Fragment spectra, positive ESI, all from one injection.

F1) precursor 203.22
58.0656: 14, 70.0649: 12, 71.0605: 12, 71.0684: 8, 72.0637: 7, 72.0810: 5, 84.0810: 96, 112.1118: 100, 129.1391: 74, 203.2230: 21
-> Not annotated. RT 9.9 min.

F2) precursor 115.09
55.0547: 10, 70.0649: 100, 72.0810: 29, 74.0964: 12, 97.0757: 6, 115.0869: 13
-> Unknown. RT 9.9 min.

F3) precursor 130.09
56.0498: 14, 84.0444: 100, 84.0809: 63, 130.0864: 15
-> Not annotated. RT 9.7 min.

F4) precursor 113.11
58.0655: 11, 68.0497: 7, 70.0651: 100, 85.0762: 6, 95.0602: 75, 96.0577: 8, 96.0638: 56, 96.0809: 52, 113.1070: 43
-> Unassigned. RT 9.6 min.

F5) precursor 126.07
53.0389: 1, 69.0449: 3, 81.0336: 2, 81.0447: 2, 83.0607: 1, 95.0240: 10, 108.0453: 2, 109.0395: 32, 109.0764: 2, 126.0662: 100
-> Unknown. RT 9.7 min.

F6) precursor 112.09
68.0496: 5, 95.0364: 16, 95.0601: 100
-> No annotation. RT 9.7 min.

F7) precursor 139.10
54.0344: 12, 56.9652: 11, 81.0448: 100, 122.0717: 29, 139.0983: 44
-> Fragments with one fitting formula: 122.0717 C6H8N3+. RT 9.5 min.

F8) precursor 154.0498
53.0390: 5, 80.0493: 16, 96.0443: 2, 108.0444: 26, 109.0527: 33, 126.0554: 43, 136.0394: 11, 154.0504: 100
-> Fragments with one fitting formula: 126.0554 C6H8NO2+, 108.0444 C6H6NO+, 96.0443 C5H6NO+, 80.0493 C5H6N+, 53.0390 C4H5+. RT 9.8 min.

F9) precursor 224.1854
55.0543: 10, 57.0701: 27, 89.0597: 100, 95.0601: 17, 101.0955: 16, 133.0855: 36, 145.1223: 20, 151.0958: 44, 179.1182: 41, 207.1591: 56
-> Fragments with one fitting formula: 95.0601 C5H7N2+. RT 9.7 min.

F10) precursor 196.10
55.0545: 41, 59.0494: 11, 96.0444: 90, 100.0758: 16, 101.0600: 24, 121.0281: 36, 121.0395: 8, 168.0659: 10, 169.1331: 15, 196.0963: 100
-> Fragments with one fitting formula: 59.0494 C3H7O+. RT 9.5 min.

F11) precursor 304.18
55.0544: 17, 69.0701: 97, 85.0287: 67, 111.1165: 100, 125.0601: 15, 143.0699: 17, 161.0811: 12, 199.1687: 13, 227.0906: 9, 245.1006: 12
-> Fragments with one fitting formula: 125.0601 C7H9O2+, 111.1165 C8H15+, 85.0287 C4H5O2+, 69.0701 C5H9+, 55.0544 C4H7+. RT 9.9 min.

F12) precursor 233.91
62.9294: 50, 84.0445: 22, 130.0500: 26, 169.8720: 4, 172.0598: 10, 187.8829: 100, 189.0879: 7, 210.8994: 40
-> Likely inorganic or metal-containing ion. Confidence 0.80. RT 9.6 min.

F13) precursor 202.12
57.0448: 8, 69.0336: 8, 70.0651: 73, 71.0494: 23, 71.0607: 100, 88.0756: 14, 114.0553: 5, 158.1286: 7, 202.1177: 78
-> Fragments with one fitting formula: 158.1286 C7H16N3O+, 114.0553 C5H8NO2+, 88.0756 C4H10NO+, 71.0607 C3H7N2+, 71.0494 C4H7O+, 70.0651 C4H8N+, 69.0336 C4H5O+, 57.0448 C2H5N2+. RT 9.5 min.

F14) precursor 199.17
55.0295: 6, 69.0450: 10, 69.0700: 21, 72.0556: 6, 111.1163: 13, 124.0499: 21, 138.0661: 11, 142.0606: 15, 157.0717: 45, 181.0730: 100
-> Fragments with one fitting formula: 69.0700 C5H9+. RT 9.9 min.

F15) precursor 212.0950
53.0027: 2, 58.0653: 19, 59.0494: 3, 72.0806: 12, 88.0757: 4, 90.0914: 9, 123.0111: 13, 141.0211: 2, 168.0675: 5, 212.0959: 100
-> Fragments with one fitting formula: 90.0914 C4H12NO+, 88.0757 C4H10NO+, 72.0806 C4H10N+, 59.0494 C3H7O+, 58.0653 C3H8N+. RT 10.0 min.

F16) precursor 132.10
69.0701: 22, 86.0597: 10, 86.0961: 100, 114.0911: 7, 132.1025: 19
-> Fragments with one fitting formula: 114.0911 C6H12NO+, 86.0961 C5H12N+, 86.0597 C4H8NO+. RT 9.9 min.

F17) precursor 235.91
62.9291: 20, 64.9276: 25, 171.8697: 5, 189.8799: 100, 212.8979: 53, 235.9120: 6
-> Likely inorganic or metal-containing ion. Confidence 0.80. RT 9.6 min.

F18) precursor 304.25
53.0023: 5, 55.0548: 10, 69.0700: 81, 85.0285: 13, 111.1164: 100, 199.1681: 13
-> Fragments with one fitting formula: 111.1164 C8H15+, 85.0285 C4H5O2+, 69.0700 C5H9+. RT 10.0 min.

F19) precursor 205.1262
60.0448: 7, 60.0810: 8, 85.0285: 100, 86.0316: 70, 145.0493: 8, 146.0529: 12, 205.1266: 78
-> The ion is C9H18NO4+. Likely class: Carboxylic acids and derivatives. The selected precursor is its M+1 isotope peak. Confidence 0.98. RT 9.7 min.

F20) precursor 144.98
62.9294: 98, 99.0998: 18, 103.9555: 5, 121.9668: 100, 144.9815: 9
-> Likely inorganic or metal-containing ion. This scan alone may not settle the call. Confidence 0.78. RT 9.5 min.

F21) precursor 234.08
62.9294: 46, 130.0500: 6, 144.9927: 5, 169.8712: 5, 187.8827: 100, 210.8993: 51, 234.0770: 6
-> Likely inorganic or metal-containing ion. Confidence 0.80. RT 9.9 min.

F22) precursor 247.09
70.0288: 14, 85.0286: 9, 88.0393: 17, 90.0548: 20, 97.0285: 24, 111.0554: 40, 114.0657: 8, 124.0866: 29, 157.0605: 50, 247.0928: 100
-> Fragments with one fitting formula: 124.0866 C6H10N3+, 114.0657 C4H8N3O+, 111.0554 C5H7N2O+, 90.0548 C3H8NO2+, 88.0393 C3H6NO2+, 70.0288 C3H4NO+. RT 9.8 min.

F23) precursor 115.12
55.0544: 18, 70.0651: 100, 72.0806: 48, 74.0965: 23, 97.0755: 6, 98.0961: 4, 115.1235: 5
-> Unknown. RT 9.9 min.

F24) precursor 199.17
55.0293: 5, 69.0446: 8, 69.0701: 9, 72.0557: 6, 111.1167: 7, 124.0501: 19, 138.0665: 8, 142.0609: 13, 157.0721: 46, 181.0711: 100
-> Fragments with one fitting formula: 111.1167 C8H15+, 69.0701 C5H9+. RT 9.6 min.

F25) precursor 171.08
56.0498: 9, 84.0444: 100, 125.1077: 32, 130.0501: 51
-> No confident match or formula. RT 9.5 min.

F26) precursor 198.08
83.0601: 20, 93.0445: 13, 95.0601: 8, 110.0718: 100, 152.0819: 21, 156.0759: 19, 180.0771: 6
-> Fragments with one fitting formula: 95.0601 C5H7N2+, 93.0445 C5H5N2+, 83.0601 C4H7N2+. RT 9.5 min.

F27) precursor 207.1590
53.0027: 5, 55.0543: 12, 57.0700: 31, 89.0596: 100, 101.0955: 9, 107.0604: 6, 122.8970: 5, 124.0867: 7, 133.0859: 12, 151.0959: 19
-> Fragments with one fitting formula: 133.0859 C6H13O3+, 124.0867 C6H10N3+, 107.0604 C6H7N2+, 89.0596 C4H9O2+, 57.0700 C4H9+. RT 10.0 min.

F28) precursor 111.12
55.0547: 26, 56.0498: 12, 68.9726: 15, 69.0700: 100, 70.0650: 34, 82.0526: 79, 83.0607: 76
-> Not annotated. RT 10.0 min.

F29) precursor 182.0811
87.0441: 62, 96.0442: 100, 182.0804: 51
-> Fragments with one fitting formula: 96.0442 C5H6NO+, 87.0441 C4H7O2+. RT 9.7 min.

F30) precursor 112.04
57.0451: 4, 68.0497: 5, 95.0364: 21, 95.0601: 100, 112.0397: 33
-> Fragments with one fitting formula: 68.0497 C4H6N+. RT 9.7 min.

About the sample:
Organism: Homo sapiens
Acquired on: Q Exactive
Method: pHILIC, Q Exactive, positive mode MS/MS
Material: urine
Extract: chloroform/methanol/water (1:3:1)
Clinical group: resistant hypertension patients
Smoking: ExSmoker
Data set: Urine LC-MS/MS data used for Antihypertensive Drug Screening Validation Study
